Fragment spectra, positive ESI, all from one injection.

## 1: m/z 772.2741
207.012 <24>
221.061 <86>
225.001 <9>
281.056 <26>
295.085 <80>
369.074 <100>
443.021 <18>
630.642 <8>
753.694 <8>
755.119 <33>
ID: Likely siloxane background ion. This scan alone may not settle the call. (p = 0.93). It comes off at 23.7 min.

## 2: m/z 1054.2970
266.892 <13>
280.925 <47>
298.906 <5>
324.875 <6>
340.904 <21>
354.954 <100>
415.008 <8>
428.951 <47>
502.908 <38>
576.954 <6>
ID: Likely siloxane background ion. This scan alone may not settle the call. (p = 0.93). It comes off at 24.9 min.

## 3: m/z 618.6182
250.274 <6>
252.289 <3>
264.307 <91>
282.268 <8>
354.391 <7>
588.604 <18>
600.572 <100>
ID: Ion formula C41H80NO2+; adduct and structure open. This scan alone may not settle the call. Some main peaks are unassigned, so the spectrum may be mixed. It comes off at 24.7 min.

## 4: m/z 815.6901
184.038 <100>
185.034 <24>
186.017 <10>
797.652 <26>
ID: Best ion formula, uncertain: C47H94N2O6P+. The selected precursor is its M+2 isotope peak. It comes off at 23.4 min.

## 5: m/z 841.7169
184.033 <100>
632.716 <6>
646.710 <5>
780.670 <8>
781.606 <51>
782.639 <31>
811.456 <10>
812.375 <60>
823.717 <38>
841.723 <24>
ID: Best ion formula, uncertain: C49H98N2O6P+. This scan alone may not settle the call. Some main peaks are unassigned, so the spectrum may be mixed. It comes off at 24.6 min.

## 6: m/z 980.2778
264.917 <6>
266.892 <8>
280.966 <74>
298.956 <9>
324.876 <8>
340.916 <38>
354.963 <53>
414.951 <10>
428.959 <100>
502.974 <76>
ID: Likely siloxane background ion. This scan alone may not settle the call. (p = 0.93). It comes off at 24.4 min.

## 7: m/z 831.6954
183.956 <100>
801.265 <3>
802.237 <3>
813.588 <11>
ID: Best ion formula, uncertain: C47H96N2O7P+. This scan alone may not settle the call. It comes off at 22.6 min.

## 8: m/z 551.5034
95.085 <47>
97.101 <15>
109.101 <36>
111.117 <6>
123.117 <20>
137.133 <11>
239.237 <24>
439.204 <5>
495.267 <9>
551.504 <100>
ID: Ion formula C35H67O4+; adduct and structure open. (p = 1.00). It comes off at 23.1 min.
Peaks: 551.504 = precursor | 239.237 = C16H31O+ | 137.133 = C10H17+ | 123.117 = C9H15+ | 111.117 = C8H15+ | 109.101 = C8H13+ | 97.101 = C7H13+ | 95.085 = C7H11+

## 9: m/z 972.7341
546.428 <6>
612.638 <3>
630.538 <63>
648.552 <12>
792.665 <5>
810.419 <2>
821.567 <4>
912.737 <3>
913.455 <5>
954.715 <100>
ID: Best ion formula, uncertain: C54H102NO13+. It comes off at 22.9 min.

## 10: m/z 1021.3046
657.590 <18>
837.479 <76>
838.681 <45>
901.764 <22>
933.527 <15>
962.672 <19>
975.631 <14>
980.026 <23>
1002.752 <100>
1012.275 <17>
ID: Best ion formula, uncertain: C47H54N2NaO22+. Another ion of the same compound would help confirm this. Some main peaks are unassigned, so the spectrum may be mixed. It comes off at 24.5 min.

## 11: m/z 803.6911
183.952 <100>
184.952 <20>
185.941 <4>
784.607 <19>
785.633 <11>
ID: Best ion formula, uncertain: C46H94N2O6P+. The selected precursor is its M+2 isotope peak. It comes off at 23.9 min.

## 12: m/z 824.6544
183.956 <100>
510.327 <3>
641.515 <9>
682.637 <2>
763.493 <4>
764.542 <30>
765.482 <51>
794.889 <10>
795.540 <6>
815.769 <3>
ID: Ion formula C48H91NO7P+; adduct and structure open. This scan alone may not settle the call. (p = 0.91). It comes off at 22.7 min.

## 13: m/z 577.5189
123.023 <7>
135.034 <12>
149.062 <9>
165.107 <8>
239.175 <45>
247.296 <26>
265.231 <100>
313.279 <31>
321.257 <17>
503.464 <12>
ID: Best ion formula, uncertain: C37H69O4+. Some main peaks are unassigned, so the spectrum may be mixed. It comes off at 23.1 min.

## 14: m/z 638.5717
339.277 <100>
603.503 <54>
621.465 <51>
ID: Best ion formula, uncertain: C39H76NO5+. Some main peaks are unassigned, so the spectrum may be mixed. It comes off at 23.2 min.

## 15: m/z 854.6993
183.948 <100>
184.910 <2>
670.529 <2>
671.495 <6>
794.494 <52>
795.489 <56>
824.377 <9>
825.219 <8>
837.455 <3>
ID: Best ion formula, uncertain: C50H97NO7P+. This scan alone may not settle the call. Some main peaks are unassigned, so the spectrum may be mixed. It comes off at 24.3 min.

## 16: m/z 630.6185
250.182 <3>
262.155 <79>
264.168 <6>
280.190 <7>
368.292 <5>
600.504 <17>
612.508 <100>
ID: Ion formula C42H80NO2+; adduct and structure open. This scan alone may not settle the call. Some main peaks are unassigned, so the spectrum may be mixed. It comes off at 24.5 min.

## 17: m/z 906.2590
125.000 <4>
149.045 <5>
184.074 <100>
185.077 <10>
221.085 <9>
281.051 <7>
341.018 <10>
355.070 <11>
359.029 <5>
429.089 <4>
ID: Likely siloxane background ion. This scan alone may not settle the call. (p = 0.93). It comes off at 24.1 min.

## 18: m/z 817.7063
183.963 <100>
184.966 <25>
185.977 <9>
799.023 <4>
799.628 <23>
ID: Best ion formula, uncertain: C47H96N2O6P+. The selected precursor is its M+2 isotope peak. It comes off at 24.5 min.

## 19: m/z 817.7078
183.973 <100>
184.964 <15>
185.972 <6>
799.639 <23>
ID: Best ion formula, uncertain: C47H96N2O6P+. The selected precursor is its M+2 isotope peak. It comes off at 24.7 min.

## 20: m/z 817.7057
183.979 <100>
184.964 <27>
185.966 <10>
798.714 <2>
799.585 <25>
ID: Best ion formula, uncertain: C47H96N2O6P+. The selected precursor is its M+2 isotope peak. It comes off at 24.3 min.

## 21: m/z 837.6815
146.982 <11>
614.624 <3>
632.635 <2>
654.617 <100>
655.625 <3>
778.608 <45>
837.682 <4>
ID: Probably SM 42:1;O2, C47H95N2O6P, as [M+Na]+. (p = 0.83). It comes off at 24.4 min.
Peaks: 837.682 = precursor | 778.608 = C44H86NNaO6P+ | 146.982 = C2H5NaO4P+

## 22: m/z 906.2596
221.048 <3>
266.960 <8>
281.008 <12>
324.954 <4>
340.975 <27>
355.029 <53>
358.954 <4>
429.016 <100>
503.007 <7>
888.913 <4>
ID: Likely siloxane background ion. This scan alone may not settle the call. (p = 0.93). It comes off at 23.9 min.

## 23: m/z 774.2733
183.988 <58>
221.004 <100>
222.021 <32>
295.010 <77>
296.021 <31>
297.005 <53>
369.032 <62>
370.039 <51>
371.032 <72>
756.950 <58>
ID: Likely siloxane background ion. This scan alone may not settle the call. (p = 0.93). It comes off at 23.7 min.

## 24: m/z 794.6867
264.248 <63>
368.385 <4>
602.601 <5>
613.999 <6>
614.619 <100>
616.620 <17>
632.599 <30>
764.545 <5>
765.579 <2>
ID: Best ion formula, uncertain: C48H92NO7+. It comes off at 24.4 min.

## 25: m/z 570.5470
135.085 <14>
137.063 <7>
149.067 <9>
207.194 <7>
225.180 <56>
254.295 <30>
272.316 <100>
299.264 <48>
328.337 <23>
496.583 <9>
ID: Best ion formula, uncertain: C35H72NO4+. This scan alone may not settle the call. Some main peaks are unassigned, so the spectrum may be mixed. It comes off at 22.6 min.

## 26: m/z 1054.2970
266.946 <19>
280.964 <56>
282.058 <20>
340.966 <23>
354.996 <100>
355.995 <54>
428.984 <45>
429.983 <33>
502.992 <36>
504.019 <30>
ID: Likely siloxane background ion. This scan alone may not settle the call. (p = 0.93). It comes off at 24.9 min.

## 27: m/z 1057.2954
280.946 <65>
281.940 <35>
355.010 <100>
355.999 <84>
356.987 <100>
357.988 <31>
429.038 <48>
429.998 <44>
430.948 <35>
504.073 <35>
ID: Likely siloxane background ion. This scan alone may not settle the call. (p = 0.93). It comes off at 24.9 min.

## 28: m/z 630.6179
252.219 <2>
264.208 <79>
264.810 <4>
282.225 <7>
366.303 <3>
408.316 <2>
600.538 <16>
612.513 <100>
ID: Ion formula C42H80NO2+; adduct and structure open. This scan alone may not settle the call. Some main peaks are unassigned, so the spectrum may be mixed. It comes off at 24.3 min.

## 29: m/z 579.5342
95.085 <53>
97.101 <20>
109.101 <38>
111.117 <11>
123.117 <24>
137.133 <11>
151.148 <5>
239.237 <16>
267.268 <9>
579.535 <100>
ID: Best ion formula, uncertain: C37H71O4+. It comes off at 24.0 min.
Peaks: 579.535 = precursor | 267.268 = C18H35O+ | 239.237 = C16H31O+ | 151.148 = C11H19+ | 137.133 = C10H17+ | 123.117 = C9H15+ | 111.117 = C8H15+ | 109.101 = C8H13+ | 97.101 = C7H13+ | 95.085 = C7H11+

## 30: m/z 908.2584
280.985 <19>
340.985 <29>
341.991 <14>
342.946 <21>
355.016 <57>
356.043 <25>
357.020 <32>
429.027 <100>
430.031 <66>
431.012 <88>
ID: Likely siloxane background ion. This scan alone may not settle the call. (p = 0.93). It comes off at 23.9 min.

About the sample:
Organism or sample type: Homo sapiens
MS platform: LTQ Velos ETD
Study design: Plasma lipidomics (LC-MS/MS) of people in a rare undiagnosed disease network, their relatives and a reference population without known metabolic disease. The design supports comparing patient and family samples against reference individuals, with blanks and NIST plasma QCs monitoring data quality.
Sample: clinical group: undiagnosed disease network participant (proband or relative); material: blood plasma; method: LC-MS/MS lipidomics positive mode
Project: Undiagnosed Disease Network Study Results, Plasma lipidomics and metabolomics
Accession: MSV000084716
